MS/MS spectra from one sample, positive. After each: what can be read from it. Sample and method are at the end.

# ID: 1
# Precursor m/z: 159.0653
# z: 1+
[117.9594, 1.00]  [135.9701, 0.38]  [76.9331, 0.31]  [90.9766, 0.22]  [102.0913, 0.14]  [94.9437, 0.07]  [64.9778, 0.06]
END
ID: Likely inorganic or metal-containing ion. Retention 482 s.

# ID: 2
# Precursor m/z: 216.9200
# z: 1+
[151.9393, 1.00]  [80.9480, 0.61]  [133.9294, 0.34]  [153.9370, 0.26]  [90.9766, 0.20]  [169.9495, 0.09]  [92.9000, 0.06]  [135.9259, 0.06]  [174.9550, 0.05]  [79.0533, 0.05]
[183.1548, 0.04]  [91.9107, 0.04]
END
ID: Likely inorganic or metal-containing ion. Retention 482 s.

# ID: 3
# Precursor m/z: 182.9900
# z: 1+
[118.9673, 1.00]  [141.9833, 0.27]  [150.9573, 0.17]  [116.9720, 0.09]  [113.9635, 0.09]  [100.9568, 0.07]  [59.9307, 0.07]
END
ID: Likely inorganic or metal-containing ion. Retention 486 s.

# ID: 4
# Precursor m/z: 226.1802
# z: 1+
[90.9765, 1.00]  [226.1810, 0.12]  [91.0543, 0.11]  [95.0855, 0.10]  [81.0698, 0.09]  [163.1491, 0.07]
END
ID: Ion formula probably C13H24NO2+. This scan alone may not settle the call. Some main peaks are unassigned, so the spectrum may be mixed. Retention 491 s.

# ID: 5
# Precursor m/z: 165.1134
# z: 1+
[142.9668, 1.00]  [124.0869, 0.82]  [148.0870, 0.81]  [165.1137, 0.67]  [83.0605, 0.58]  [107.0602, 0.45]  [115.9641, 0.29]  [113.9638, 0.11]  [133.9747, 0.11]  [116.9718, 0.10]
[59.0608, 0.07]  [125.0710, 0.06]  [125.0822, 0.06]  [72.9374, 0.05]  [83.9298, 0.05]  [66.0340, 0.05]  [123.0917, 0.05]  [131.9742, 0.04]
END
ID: Ion formula probably C8H13N4+. Retention 491 s.
Peaks:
- 59.0608: C2H7N2+ (C6H6N2 lost)
- 66.0340: C4H4N+ (C4H9N3 lost)
- 83.0605: C4H7N2+ (C4H6N2 lost)
- 107.0602: C6H7N2+ (C2H6N2 lost)
- 123.0917: C7H11N2+ (CH2N2 lost)
- 124.0869: C6H10N3+ (C2H3N lost)
- 125.0822: C5H9N4+ (C3H4 lost)
- 148.0870: C8H10N3+ (NH3 lost)
- 165.1137: C8H13N4+ (precursor)

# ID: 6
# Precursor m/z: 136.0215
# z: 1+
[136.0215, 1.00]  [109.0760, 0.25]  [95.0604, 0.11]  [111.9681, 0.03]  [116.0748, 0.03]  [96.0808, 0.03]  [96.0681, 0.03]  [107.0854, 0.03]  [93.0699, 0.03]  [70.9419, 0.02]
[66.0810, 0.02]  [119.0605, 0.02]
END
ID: Not annotated. Retention 492 s.

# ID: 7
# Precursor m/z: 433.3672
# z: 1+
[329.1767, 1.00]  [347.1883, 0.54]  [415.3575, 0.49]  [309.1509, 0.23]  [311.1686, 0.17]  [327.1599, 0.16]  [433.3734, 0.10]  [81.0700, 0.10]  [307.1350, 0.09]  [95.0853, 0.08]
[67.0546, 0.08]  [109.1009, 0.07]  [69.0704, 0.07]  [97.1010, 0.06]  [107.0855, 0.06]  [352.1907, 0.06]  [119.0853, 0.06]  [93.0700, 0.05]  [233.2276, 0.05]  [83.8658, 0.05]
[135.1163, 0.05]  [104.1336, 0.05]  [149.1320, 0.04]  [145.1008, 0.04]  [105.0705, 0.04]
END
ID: Ion formula probably C28H49O3+. This ion alone may not settle the call. Some main peaks are unassigned, so the spectrum may be mixed. Retention 493 s.

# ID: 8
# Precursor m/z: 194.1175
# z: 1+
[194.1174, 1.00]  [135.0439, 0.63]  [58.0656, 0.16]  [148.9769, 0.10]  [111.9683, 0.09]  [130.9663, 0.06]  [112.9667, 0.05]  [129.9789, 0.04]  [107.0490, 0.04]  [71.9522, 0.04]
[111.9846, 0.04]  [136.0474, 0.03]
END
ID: Tentatively (4-carboxyphenyl)methyl-trimethylazanium, C[N+](C)(C)Cc1ccc(C(=O)O)cc1 (C11H16NO2, [M]+). Retention 494 s.
Ranked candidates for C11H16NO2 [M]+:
- 53% (4-carboxyphenyl)methyl-trimethylazanium, C[N+](C)(C)Cc1ccc(C(=O)O)cc1
- 47% none of these
Peaks:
- 58.0656: C3H8N+ (C8H8O2 lost)
- 107.0490: C7H7O+ (C4H9NO lost)
- 135.0439: C8H7O2+ (C3H9N lost)
- 194.1174: C11H16NO2+ (precursor)

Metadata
Sample origin: Homo sapiens
MS platform: Q Exactive
Preparation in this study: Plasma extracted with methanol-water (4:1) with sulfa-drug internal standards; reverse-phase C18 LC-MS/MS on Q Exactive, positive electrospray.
Run details: extract: methanol-water (4:1); time: Visit1; sampling clock time: 5:20; method: C18 positive mode Q Exactive; clinical group: sleep deprivation; material: blood plasma
Project: ONR Primary - Human-Plasma
